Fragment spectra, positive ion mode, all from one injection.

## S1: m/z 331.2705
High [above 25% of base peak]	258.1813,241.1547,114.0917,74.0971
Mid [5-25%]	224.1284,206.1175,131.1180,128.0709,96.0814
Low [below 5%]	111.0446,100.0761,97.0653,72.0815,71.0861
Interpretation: Tentative composition C16H35N4O3+. Another ion of the same compound would help confirm this. Estimated probability 0.76. RT 96 s.

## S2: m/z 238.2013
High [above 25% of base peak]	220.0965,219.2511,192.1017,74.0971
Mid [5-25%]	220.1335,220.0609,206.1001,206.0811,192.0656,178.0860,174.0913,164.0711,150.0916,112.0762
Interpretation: Fragments with one fitting formula: 74.0971 C4H12N+. RT 96 s.

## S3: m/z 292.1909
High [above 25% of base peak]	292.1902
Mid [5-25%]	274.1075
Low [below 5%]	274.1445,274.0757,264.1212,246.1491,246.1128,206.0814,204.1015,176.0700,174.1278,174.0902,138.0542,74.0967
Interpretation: Composition C17H26NO3+; not identified further. This scan alone may not settle the call. RT 97 s.

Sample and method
Source given for the study: environmental samples
MS platform: Q Exactive
Method: LC-MS/MS positive mode, Q Exactive
Material: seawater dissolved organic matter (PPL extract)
Setting: shipboard incubation experiment
Data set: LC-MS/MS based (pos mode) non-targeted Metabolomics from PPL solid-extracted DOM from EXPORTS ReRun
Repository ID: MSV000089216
